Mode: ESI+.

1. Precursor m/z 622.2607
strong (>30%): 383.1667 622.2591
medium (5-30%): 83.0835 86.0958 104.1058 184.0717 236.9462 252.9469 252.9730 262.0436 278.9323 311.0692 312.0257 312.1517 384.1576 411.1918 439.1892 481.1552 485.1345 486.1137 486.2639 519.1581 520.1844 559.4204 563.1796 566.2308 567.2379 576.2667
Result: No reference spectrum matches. No formula scored well. Fragments with one fitting formula: 86.0958 C5H12N+.

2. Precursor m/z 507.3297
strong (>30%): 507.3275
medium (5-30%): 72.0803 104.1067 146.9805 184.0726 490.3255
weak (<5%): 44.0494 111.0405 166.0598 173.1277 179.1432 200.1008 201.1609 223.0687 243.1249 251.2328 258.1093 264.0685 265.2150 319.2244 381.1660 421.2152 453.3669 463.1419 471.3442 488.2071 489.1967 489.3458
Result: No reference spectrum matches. No formula scored well. Fragments with one fitting formula: 104.1067 C5H14NO+, 72.0803 C4H10N+, 44.0494 C2H6N+.

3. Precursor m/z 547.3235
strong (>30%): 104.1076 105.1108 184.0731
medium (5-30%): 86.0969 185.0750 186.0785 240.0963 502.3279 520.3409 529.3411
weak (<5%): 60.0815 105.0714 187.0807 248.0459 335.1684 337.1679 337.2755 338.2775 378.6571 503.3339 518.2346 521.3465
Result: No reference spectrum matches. No formula scored well. Fragments with one fitting formula: 104.1076 C5H14NO+, 86.0969 C5H12N+.

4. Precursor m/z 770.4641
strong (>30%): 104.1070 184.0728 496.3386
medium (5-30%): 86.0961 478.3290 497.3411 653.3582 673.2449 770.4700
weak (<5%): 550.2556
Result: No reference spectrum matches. No formula scored well. Fragments with one fitting formula: 104.1070 C5H14NO+, 86.0961 C5H12N+.

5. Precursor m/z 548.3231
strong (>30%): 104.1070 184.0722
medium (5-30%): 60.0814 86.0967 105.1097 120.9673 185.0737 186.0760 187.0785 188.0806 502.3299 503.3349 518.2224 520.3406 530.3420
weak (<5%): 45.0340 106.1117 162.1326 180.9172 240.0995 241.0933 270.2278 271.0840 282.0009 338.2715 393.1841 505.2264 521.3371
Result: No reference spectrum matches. No formula scored well. Fragments with one fitting formula: 104.1070 C5H14NO+, 86.0967 C5H12N+, 60.0814 C3H10N+.

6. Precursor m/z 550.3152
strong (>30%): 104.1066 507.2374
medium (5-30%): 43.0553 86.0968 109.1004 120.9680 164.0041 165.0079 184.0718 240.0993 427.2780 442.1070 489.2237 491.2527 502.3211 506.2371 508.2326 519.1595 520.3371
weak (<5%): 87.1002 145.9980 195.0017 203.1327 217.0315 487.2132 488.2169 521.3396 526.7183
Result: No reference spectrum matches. No formula scored well. Fragments with one fitting formula: 109.1004 C8H13+, 104.1066 C5H14NO+, 86.0968 C5H12N+.

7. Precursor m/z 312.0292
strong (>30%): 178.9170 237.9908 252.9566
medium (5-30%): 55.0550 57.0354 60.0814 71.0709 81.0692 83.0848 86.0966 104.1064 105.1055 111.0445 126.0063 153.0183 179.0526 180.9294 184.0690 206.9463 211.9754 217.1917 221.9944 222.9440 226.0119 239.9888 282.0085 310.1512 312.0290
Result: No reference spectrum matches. No formula scored well. Neutral losses: C3H9N to 252.9566. Fragments with one fitting formula: 111.0445 C6H7O2+, 104.1064 C5H14NO+, 86.0966 C5H12N+, 83.0848 C6H11+, 81.0692 C6H9+, 60.0814 C3H10N+, 55.0550 C4H7+.

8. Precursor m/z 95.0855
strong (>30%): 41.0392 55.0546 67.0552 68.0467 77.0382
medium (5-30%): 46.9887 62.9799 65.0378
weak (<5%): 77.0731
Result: Tentative composition C7H11+. The call may need more than this one scan.

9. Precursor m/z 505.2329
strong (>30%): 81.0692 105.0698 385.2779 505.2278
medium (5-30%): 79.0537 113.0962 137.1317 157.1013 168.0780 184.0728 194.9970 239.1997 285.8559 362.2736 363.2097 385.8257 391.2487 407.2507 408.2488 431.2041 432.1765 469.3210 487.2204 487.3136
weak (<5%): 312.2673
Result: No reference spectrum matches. No formula scored well. Fragments with one fitting formula: 157.1013 C12H13+, 137.1317 C10H17+, 113.0962 C7H13O+, 105.0698 C8H9+, 81.0692 C6H9+, 79.0537 C6H7+.

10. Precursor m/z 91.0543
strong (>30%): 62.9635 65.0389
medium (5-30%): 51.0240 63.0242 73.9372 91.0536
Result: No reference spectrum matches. No formula scored well. Neutral losses: C2H4 to 63.0242. Fragments with one fitting formula: 65.0389 C5H5+.

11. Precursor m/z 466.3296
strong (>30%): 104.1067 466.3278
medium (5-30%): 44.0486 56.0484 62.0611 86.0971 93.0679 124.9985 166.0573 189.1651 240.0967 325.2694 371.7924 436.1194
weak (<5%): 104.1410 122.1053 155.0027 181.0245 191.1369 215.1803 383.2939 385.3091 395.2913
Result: Tentatively the lipid LPC O-15:1 (C23H48NO6P, [M+H]+). (p = 0.64).
Fragment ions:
  m/z 44.0486 C2H6N+
  m/z 86.0971 C5H12N+
  m/z 104.1067 C5H14NO+
  m/z 466.3278 precursor

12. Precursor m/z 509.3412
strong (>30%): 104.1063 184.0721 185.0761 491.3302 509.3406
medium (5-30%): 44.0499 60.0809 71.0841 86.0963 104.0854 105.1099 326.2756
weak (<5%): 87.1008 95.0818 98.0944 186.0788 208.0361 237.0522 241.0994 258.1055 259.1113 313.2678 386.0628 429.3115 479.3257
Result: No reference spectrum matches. No formula scored well. Neutral losses: H2O to 491.3302. Fragments with one fitting formula: 104.1063 C5H14NO+, 86.0963 C5H12N+, 60.0809 C3H10N+, 44.0499 C2H6N+.

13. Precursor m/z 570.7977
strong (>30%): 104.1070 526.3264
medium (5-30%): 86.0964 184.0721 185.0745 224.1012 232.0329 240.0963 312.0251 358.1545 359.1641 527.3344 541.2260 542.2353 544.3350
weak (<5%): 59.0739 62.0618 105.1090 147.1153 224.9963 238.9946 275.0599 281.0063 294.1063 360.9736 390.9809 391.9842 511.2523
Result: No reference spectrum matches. No formula scored well. Fragments with one fitting formula: 104.1070 C5H14NO+, 86.0964 C5H12N+.

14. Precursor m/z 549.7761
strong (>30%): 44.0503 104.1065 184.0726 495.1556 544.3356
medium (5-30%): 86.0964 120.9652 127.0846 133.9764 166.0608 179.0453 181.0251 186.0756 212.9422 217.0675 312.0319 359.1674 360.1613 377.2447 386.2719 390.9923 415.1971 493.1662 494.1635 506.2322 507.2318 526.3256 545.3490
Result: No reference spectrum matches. No formula scored well. Fragments with one fitting formula: 104.1065 C5H14NO+, 86.0964 C5H12N+.

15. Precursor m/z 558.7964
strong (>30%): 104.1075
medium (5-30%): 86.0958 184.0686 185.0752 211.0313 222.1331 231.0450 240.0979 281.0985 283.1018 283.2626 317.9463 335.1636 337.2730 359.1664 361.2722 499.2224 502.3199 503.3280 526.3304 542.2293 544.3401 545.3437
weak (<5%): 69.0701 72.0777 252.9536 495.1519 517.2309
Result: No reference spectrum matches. No formula scored well. Fragments with one fitting formula: 104.1075 C5H14NO+, 86.0958 C5H12N+.

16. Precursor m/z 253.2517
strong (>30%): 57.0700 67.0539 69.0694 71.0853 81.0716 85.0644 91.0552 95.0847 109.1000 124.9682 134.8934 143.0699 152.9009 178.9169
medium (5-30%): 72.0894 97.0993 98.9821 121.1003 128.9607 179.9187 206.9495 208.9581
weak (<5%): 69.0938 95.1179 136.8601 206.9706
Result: C17H33O+; most likely C17H32O as [M+H]+. No structure assigned.

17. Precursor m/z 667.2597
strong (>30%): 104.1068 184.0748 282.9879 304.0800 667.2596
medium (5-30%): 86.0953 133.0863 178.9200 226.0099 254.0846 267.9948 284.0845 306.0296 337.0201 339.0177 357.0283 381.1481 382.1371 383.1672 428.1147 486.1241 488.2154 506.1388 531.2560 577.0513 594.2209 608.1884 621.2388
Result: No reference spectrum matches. No formula scored well. Fragments with one fitting formula: 133.0863 C6H13O3+, 104.1068 C5H14NO+.

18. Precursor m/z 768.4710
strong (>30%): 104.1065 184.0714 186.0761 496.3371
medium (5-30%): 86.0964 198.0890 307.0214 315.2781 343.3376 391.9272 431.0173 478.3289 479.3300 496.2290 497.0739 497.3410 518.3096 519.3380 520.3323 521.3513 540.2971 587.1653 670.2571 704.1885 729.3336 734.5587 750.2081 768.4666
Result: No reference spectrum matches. No formula scored well. Fragments with one fitting formula: 104.1065 C5H14NO+, 86.0964 C5H12N+.

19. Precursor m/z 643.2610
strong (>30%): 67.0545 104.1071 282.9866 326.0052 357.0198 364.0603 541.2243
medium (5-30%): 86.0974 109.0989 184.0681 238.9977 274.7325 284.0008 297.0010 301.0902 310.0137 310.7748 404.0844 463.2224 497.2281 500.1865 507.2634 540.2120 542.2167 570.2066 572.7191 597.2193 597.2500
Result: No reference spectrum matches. No formula scored well. Neutral losses: C2H6O to 597.2193. Fragments with one fitting formula: 104.1071 C5H14NO+, 67.0545 C5H7+.

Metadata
Source: Homo sapiens
Acquired on: 6545 Q-TOF LC/MS
Study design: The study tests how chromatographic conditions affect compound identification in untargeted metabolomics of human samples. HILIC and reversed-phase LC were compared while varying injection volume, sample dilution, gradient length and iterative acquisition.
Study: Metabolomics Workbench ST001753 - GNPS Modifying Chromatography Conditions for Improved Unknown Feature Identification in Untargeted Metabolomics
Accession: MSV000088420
